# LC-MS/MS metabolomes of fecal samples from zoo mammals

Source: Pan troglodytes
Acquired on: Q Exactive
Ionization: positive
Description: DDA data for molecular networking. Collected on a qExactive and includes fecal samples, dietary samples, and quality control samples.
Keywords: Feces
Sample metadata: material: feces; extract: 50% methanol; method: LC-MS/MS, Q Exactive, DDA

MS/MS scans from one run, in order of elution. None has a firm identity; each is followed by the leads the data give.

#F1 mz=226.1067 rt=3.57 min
m/z:166.086, i:999, ann:C9H12NO2+ loss of C2H4O2
m/z:143.919, i:128
m/z:184.097, i:122, ann:C9H14NO3+ loss of C2H2O
m/z:161.930, i:82
m/z:226.108, i:57, ann:precursor
m/z:208.132, i:28
m/z:166.057, i:21
m/z:120.080, i:19
m/z:184.950, i:19
m/z:208.096, i:17
m/z:101.060, i:10
Result: Likely formula C11H15NO4 ([M+H]+, ion C11H16NO4+).

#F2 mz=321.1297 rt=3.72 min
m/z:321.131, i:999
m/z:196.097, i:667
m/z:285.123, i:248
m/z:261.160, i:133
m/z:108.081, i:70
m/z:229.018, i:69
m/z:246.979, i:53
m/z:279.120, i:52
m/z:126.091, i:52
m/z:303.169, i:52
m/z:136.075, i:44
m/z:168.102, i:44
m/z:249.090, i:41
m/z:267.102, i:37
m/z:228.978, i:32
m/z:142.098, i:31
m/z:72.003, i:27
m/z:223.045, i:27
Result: Tentative composition C15H22NaO6+. A better scan would help confirm this. Some main peaks are unassigned, so the spectrum may be mixed.

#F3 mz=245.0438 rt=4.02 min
m/z:245.044, i:999, ann:precursor
m/z:226.216, i:223
m/z:201.055, i:163, ann:C12H9O3+ loss of CO2
m/z:183.044, i:104, ann:C12H7O2+ loss of CH2O3
m/z:173.060, i:58, ann:C11H9O2+ loss of C2O3
m/z:227.220, i:53
m/z:149.012, i:42
m/z:155.049, i:37, ann:C11H7O+ loss of C2H2O4
m/z:187.039, i:36, ann:C11H7O3+ loss of C2H2O2
m/z:71.049, i:35
m/z:175.039, i:19, ann:C10H7O3+ loss of C3H2O2
m/z:58.066, i:12
m/z:62.060, i:11
m/z:221.071, i:11
m/z:203.061, i:10
m/z:186.008, i:10
m/z:159.044, i:10, ann:C10H7O2+ loss of C3H2O3
m/z:167.023, i:10
m/z:227.034, i:10, ann:C13H7O4+ loss of H2O
m/z:163.017, i:10
m/z:131.001, i:9
m/z:131.085, i:9
m/z:180.956, i:8
m/z:125.096, i:8
m/z:121.101, i:8
Result: Ion formula C13H9O5+; adduct and structure open. Likely class: Coumarins and derivatives.

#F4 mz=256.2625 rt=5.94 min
m/z:95.085, i:999, ann:C7H11+
m/z:109.101, i:921, ann:C8H13+
m/z:67.054, i:649, ann:C5H7+
m/z:113.071, i:638
m/z:238.253, i:583, ann:C16H32N+ loss of H2O
m/z:81.070, i:549, ann:C6H9+
m/z:171.022, i:549
m/z:256.264, i:546, ann:precursor
m/z:83.086, i:429, ann:C6H11+
m/z:189.032, i:330
m/z:215.011, i:330
m/z:187.017, i:300
m/z:214.973, i:278
m/z:233.022, i:273
m/z:69.070, i:266, ann:C5H9+
m/z:55.055, i:221, ann:C4H7+
m/z:97.101, i:191, ann:C7H13+
m/z:123.117, i:119, ann:C9H15+
m/z:57.070, i:110, ann:C4H9+
m/z:232.984, i:101
m/z:210.055, i:93
m/z:209.053, i:84
m/z:70.065, i:68, ann:C4H8N+
m/z:191.043, i:67
m/z:111.117, i:58, ann:C8H15+
m/z:192.020, i:58
m/z:192.044, i:57
m/z:212.049, i:55
m/z:211.049, i:54
Result: Likely formula C16H33NO ([M+H]+, ion C16H34NO+).

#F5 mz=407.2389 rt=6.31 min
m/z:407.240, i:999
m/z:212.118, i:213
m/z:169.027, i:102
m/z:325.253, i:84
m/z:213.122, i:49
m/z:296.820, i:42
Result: Tentatively the lipid MG 18:3;O2 (C21H36O6, [M+Na]+). This ion alone may not settle the call.

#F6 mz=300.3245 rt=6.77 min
m/z:282.315, i:999, ann:C19H40N+ loss of H2O
m/z:113.071, i:370
m/z:187.016, i:147
m/z:188.024, i:135
m/z:114.079, i:115
m/z:57.070, i:101, ann:C4H9+
m/z:137.069, i:88
m/z:235.895, i:77
m/z:69.070, i:74, ann:C5H9+
m/z:97.101, i:65, ann:C7H13+
m/z:203.070, i:45
m/z:300.322, i:38
m/z:205.027, i:35
m/z:71.086, i:32
m/z:83.085, i:29
m/z:191.012, i:27
m/z:115.965, i:24
m/z:219.175, i:22
m/z:55.054, i:21
m/z:173.132, i:20
m/z:72.940, i:19
Result: Likely formula C19H41NO ([M+H]+, ion C19H42NO+).

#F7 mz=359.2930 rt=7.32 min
m/z:317.209, i:999
m/z:95.086, i:853, ann:C7H11+
m/z:135.117, i:819, ann:C10H15+
m/z:149.133, i:597, ann:C11H17+
m/z:121.101, i:543, ann:C9H13+
m/z:81.070, i:531, ann:C6H9+
m/z:109.101, i:502, ann:C8H13+
m/z:318.211, i:499
m/z:195.138, i:389, ann:C12H19O2+
m/z:163.148, i:374, ann:C12H19+
m/z:107.085, i:270, ann:C8H11+
m/z:249.185, i:257, ann:C16H25O2+
m/z:181.122, i:255, ann:C11H17O2+
m/z:147.117, i:242, ann:C11H15+
m/z:93.070, i:241, ann:C7H9+
m/z:123.117, i:233, ann:C9H15+
m/z:163.112, i:232, ann:C11H15O+
m/z:177.164, i:231, ann:C13H21+
m/z:221.997, i:177
m/z:83.086, i:169, ann:C6H11+
m/z:159.117, i:156, ann:C12H15+
m/z:177.128, i:105, ann:C12H17O+
m/z:209.154, i:98, ann:C13H21O2+
m/z:189.163, i:98, ann:C14H21+
m/z:67.054, i:93, ann:C5H7+
m/z:263.200, i:93, ann:C17H27O2+ loss of C7H12
m/z:203.179, i:85, ann:C15H23+
m/z:235.169, i:79, ann:C15H23O2+
m/z:167.107, i:78, ann:C10H15O2+
m/z:119.085, i:75, ann:C9H11+
m/z:97.101, i:70, ann:C7H13+
m/z:133.102, i:65, ann:C10H13+
m/z:217.049, i:58
m/z:175.148, i:58, ann:C13H19+
m/z:227.875, i:55
m/z:161.133, i:52, ann:C12H17+
Result: Ion formula C24H39O2+; adduct and structure open. Likely class: Steroids and steroid derivatives.

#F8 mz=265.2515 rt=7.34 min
m/z:201.072, i:999
m/z:265.252, i:721, ann:precursor
m/z:121.101, i:496, ann:C9H13+
m/z:95.086, i:490, ann:C7H11+
m/z:81.070, i:449, ann:C6H9+
m/z:83.086, i:438, ann:C6H11+
m/z:135.117, i:436, ann:C10H15+
m/z:97.101, i:399, ann:C7H13+
m/z:109.101, i:396, ann:C8H13+
m/z:69.070, i:389, ann:C5H9+
m/z:247.242, i:279, ann:C18H31+ loss of H2O
m/z:67.054, i:251, ann:C5H7+
m/z:181.012, i:238
m/z:149.133, i:186, ann:C11H17+
m/z:93.070, i:147, ann:C7H9+
m/z:107.086, i:136, ann:C8H11+
m/z:111.117, i:135, ann:C8H15+
m/z:123.117, i:132, ann:C9H15+
m/z:57.070, i:130, ann:C4H9+
m/z:224.088, i:121
m/z:55.055, i:116, ann:C4H7+
m/z:163.148, i:104, ann:C12H19+
m/z:111.081, i:103, ann:C7H11O+
m/z:219.082, i:101
m/z:71.086, i:95, ann:C5H11+
m/z:202.074, i:87
m/z:97.065, i:80, ann:C6H9O+
m/z:183.062, i:75
m/z:179.015, i:73
m/z:173.077, i:72
m/z:79.054, i:68, ann:C6H7+
m/z:225.002, i:43
m/z:191.087, i:42
m/z:151.148, i:42, ann:C11H19+
m/z:165.164, i:41, ann:C12H21+
m/z:85.101, i:40, ann:C6H13+
Result: Ion formula C18H33O+; adduct and structure open. Likely class: Fatty Acyls.
